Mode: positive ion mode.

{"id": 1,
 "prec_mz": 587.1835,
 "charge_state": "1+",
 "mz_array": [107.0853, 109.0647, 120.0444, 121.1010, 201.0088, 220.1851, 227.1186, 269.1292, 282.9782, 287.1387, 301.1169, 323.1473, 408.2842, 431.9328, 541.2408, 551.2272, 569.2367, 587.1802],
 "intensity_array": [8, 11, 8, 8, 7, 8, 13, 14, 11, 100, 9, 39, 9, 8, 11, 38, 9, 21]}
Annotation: Fragments with one fitting formula: 121.1010 C9H13+, 109.0647 C7H9O+, 107.0853 C8H11+. No formula scored well. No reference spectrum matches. Observed at 510 s.

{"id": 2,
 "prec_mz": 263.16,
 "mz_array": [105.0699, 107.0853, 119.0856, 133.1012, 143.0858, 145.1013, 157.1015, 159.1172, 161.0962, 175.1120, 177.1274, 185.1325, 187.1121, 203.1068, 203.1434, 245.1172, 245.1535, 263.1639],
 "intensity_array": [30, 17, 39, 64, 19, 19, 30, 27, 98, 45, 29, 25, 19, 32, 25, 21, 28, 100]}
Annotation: Fragments with one fitting formula: 107.0853 C8H11+. No formula scored well. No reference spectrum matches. Observed at 512 s.

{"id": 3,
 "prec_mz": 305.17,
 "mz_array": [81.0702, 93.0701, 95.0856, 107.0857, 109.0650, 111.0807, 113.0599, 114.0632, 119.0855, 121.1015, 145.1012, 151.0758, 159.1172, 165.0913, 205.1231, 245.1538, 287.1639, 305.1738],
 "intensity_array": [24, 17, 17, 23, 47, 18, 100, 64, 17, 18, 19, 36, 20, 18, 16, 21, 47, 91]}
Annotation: Fragments with one fitting formula: 121.1015 C9H13+, 119.0855 C9H11+, 113.0599 C6H9O2+, 111.0807 C7H11O+, 109.0650 C7H9O+, 107.0857 C8H11+, 95.0856 C7H11+, 93.0701 C7H9+, 81.0702 C6H9+. No formula scored well. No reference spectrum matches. Observed at 515 s.

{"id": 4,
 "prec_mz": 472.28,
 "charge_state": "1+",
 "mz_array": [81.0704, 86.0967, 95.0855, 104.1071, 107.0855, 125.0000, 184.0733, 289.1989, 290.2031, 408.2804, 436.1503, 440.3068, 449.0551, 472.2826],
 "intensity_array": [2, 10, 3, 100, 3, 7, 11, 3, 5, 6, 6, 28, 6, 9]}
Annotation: Fragments with one fitting formula: 104.1071 C5H14NO+, 86.0967 C5H12N+. Commonly read as 104.1071 (choline), though other structures fit. No formula scored well. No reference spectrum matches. Observed at 517 s.

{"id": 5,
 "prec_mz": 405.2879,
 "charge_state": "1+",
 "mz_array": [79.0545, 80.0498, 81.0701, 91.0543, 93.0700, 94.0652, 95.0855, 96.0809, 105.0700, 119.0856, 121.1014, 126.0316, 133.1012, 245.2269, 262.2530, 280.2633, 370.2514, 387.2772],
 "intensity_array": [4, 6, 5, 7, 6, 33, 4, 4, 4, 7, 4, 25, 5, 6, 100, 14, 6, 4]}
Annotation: Fragments with one fitting formula: 119.0856 C9H11+, 94.0652 C6H8N+, 93.0700 C7H9+, 91.0543 C7H7+, 81.0701 C6H9+, 80.0498 C5H6N+. No formula scored well. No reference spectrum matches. Observed at 520 s.

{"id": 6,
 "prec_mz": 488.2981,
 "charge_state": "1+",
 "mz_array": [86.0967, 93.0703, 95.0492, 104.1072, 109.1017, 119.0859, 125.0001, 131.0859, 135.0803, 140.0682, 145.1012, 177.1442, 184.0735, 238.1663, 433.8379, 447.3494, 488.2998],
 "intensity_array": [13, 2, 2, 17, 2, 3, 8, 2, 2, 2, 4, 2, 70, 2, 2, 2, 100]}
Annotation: Fragments with one fitting formula: 104.1072 C5H14NO+, 86.0967 C5H12N+. Commonly read as 104.1072 (choline), though other structures fit. No formula scored well. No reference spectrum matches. Observed at 520 s.

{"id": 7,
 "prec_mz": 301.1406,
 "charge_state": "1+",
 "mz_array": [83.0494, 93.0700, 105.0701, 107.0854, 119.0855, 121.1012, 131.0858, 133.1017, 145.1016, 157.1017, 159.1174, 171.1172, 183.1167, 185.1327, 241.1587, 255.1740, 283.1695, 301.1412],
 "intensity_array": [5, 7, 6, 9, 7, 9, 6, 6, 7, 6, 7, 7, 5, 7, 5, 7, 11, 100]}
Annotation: Fragments with one fitting formula: 171.1172 C13H15+, 131.0858 C10H11+, 121.1012 C9H13+, 119.0855 C9H11+, 107.0854 C8H11+, 105.0701 C8H9+, 93.0700 C7H9+, 83.0494 C5H7O+. No formula scored well. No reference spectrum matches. Observed at 521 s.

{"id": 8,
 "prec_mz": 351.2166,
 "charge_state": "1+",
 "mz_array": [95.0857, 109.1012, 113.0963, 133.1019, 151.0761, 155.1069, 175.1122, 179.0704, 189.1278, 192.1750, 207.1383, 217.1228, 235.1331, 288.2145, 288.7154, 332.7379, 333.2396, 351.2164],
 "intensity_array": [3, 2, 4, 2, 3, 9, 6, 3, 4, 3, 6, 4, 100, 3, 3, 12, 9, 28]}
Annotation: Fragments with one fitting formula: 155.1069 C9H15O2+. No formula scored well. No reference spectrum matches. Observed at 523 s.

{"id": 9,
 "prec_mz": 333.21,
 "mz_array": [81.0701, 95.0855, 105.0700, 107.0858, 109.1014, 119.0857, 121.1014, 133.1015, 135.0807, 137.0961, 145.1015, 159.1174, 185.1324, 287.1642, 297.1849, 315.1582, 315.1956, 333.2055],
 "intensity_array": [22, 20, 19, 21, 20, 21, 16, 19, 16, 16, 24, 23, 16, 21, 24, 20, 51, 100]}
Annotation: Fragments with one fitting formula: 121.1014 C9H13+, 119.0857 C9H11+, 109.1014 C8H13+, 107.0858 C8H11+, 105.0700 C8H9+, 95.0855 C7H11+, 81.0701 C6H9+. No formula scored well. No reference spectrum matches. Observed at 525 s.

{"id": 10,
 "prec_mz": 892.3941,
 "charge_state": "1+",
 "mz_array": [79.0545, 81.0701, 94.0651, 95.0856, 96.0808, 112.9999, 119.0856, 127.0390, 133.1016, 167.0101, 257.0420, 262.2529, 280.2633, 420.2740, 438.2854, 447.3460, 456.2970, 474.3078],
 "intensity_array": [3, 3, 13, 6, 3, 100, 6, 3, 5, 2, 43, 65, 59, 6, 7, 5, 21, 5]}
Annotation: Fragments with one fitting formula: 119.0856 C9H11+, 95.0856 C7H11+, 94.0651 C6H8N+. No formula scored well. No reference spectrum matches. Observed at 528 s.

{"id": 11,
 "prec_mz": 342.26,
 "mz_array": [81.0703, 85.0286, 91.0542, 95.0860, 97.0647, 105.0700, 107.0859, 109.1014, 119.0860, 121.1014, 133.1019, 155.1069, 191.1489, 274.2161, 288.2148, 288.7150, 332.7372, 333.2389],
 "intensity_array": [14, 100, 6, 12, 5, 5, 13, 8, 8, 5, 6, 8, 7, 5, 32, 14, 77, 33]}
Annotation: Fragments with one fitting formula: 121.1014 C9H13+, 119.0860 C9H11+, 109.1014 C8H13+, 107.0859 C8H11+, 105.0700 C8H9+, 97.0647 C6H9O+, 95.0860 C7H11+, 91.0542 C7H7+, 85.0286 C4H5O2+, 81.0703 C6H9+. No formula scored well. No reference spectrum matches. Observed at 529 s.

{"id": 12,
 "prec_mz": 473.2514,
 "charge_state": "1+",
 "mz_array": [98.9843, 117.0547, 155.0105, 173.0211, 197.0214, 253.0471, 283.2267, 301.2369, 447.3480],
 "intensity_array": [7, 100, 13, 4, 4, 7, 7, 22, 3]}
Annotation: Fragments with one fitting formula: 117.0547 C5H9O3+. No formula scored well. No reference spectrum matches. Observed at 529 s.

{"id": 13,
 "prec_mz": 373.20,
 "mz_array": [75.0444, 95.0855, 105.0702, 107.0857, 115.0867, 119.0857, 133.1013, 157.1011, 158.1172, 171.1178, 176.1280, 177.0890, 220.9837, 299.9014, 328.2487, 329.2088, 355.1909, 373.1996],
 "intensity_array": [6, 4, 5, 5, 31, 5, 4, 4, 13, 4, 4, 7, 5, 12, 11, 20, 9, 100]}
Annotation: Fragments with one fitting formula: 119.0857 C9H11+, 115.0867 C5H11N2O+, 107.0857 C8H11+, 105.0702 C8H9+, 95.0855 C7H11+, 75.0444 C3H7O2+. No formula scored well. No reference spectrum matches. Observed at 530 s.

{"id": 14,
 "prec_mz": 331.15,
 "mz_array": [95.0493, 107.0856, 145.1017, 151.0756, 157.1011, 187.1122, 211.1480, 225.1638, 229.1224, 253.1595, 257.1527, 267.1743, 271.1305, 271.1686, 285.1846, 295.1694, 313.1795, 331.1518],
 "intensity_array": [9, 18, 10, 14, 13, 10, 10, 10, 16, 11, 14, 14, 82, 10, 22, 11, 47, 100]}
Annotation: Fragments with one fitting formula: 107.0856 C8H11+, 95.0493 C6H7O+. No formula scored well. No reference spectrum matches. Observed at 530 s.

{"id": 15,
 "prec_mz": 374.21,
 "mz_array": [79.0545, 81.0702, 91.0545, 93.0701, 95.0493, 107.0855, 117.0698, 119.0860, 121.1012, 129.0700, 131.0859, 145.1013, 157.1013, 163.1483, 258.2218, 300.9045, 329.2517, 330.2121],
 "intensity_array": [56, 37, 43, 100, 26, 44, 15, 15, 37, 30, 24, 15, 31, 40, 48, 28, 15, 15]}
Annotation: Fragments with one fitting formula: 163.1483 C12H19+, 131.0859 C10H11+, 129.0700 C10H9+, 121.1012 C9H13+, 119.0860 C9H11+, 117.0698 C9H9+, 107.0855 C8H11+, 95.0493 C6H7O+, 93.0701 C7H9+, 91.0545 C7H7+, 81.0702 C6H9+, 79.0545 C6H7+. Commonly read as 91.0545 (benzyl or tropylium), though other structures fit. No formula scored well. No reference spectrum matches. Observed at 531 s.

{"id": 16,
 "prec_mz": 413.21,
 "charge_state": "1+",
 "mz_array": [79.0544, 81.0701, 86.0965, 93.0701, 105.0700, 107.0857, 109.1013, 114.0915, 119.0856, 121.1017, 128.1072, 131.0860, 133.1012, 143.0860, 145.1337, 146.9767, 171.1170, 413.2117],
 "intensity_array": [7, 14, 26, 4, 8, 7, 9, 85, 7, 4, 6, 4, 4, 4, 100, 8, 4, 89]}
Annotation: Fragments with one fitting formula: 145.1337 C7H17N2O+, 128.1072 C7H14NO+, 119.0856 C9H11+, 114.0915 C6H12NO+, 109.1013 C8H13+, 107.0857 C8H11+, 105.0700 C8H9+, 86.0965 C5H12N+, 81.0701 C6H9+, 79.0544 C6H7+. Commonly read as 86.0965 (leucine or isoleucine immonium), though other structures fit. No formula scored well. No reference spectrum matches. Observed at 532 s.

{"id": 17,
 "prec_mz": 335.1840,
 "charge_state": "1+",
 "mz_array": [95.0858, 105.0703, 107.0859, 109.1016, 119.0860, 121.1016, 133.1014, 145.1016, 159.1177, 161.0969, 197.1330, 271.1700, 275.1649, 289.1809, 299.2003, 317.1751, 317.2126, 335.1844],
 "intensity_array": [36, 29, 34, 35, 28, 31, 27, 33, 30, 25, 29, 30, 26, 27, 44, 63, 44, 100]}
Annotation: Fragments with one fitting formula: 121.1016 C9H13+, 119.0860 C9H11+, 109.1016 C8H13+, 107.0859 C8H11+, 105.0703 C8H9+, 95.0858 C7H11+. No formula scored well. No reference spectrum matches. Observed at 533 s.

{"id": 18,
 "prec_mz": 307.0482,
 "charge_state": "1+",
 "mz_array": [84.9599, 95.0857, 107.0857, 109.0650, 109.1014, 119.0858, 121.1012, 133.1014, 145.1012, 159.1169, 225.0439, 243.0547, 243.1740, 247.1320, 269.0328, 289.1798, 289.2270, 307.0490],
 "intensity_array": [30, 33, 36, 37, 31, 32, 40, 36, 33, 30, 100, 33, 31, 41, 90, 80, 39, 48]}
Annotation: Likely metal adduct ion. This scan alone may not settle the call. Observed at 535 s.

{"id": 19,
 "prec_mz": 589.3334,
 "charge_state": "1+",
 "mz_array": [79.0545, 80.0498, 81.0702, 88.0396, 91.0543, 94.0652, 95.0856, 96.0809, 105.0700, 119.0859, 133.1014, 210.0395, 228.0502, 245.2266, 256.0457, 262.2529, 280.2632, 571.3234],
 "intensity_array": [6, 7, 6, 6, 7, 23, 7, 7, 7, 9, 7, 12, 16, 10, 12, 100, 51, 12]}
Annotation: Fragments with one fitting formula: 119.0859 C9H11+, 105.0700 C8H9+, 96.0809 C6H10N+, 95.0856 C7H11+, 94.0652 C6H8N+, 91.0543 C7H7+, 88.0396 C3H6NO2+, 81.0702 C6H9+, 80.0498 C5H6N+, 79.0545 C6H7+. No formula scored well. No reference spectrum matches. Observed at 535 s.

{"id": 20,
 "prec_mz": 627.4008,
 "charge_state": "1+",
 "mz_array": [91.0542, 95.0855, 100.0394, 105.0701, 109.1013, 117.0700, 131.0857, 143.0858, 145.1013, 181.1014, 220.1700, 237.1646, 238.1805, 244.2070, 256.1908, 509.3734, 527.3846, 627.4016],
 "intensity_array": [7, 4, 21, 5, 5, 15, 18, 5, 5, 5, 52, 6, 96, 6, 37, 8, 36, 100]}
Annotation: Fragments with one fitting formula: 143.0858 C11H11+, 131.0857 C10H11+, 117.0700 C9H9+, 105.0701 C8H9+, 100.0394 C4H6NO2+, 91.0542 C7H7+. No formula scored well. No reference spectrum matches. Observed at 538 s.

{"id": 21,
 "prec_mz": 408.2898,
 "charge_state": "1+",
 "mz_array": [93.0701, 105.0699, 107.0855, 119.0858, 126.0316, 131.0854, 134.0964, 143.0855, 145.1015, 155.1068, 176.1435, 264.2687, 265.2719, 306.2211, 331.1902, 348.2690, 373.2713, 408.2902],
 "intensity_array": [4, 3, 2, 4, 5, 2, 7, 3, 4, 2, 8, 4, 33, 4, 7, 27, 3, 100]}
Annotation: Fragments with one fitting formula: 155.1068 C9H15O2+, 143.0855 C11H11+, 134.0964 C9H12N+, 131.0854 C10H11+, 119.0858 C9H11+, 107.0855 C8H11+, 105.0699 C8H9+, 93.0701 C7H9+. No formula scored well. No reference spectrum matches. Observed at 539 s.

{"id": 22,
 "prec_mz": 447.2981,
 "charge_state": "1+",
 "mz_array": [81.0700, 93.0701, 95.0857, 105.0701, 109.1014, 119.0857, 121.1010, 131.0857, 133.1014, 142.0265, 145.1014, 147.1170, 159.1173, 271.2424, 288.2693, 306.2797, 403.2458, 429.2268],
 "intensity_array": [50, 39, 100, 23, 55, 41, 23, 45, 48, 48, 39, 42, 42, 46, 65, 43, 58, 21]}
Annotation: Fragments with one fitting formula: 147.1170 C11H15+, 131.0857 C10H11+, 121.1010 C9H13+, 119.0857 C9H11+, 109.1014 C8H13+, 105.0701 C8H9+, 95.0857 C7H11+, 93.0701 C7H9+, 81.0700 C6H9+. No formula scored well. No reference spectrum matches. Observed at 539 s.

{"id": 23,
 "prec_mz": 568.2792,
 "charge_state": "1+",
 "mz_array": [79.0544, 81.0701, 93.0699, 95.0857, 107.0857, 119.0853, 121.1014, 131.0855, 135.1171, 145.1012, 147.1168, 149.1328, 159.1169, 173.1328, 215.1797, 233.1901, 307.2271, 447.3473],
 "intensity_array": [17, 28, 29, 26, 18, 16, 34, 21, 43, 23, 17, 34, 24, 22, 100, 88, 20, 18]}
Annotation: Fragments with one fitting formula: 173.1328 C13H17+, 149.1328 C11H17+, 147.1168 C11H15+, 135.1171 C10H15+, 131.0855 C10H11+, 121.1014 C9H13+, 119.0853 C9H11+, 107.0857 C8H11+, 95.0857 C7H11+, 93.0699 C7H9+, 81.0701 C6H9+, 79.0544 C6H7+. No formula scored well. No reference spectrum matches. Observed at 540 s.

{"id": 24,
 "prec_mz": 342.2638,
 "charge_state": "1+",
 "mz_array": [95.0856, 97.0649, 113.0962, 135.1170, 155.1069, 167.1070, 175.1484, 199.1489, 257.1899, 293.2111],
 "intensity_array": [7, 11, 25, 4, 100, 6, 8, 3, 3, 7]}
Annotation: Fragments with one fitting formula: 155.1069 C9H15O2+, 113.0962 C7H13O+, 97.0649 C6H9O+, 95.0856 C7H11+. No formula scored well. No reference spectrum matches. Observed at 541 s.

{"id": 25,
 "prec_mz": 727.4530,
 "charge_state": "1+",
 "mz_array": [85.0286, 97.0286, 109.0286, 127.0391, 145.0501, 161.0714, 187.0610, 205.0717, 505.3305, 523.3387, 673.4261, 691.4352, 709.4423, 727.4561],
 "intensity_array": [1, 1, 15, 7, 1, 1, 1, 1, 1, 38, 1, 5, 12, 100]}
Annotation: Fragments with one fitting formula: 127.0391 C6H7O3+, 109.0286 C6H5O2+. No formula scored well. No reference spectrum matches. Observed at 543 s.

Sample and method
Source given for the study: environmental samples
Instrument: Q Exactive
Preparation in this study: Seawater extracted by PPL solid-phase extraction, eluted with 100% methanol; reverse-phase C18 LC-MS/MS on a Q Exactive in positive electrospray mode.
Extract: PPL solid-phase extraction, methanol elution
Material: seawater dissolved organic matter
Method: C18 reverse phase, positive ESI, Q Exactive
Latitude and longitude as deposited: 34.85 N, 121.41 W
Dataset: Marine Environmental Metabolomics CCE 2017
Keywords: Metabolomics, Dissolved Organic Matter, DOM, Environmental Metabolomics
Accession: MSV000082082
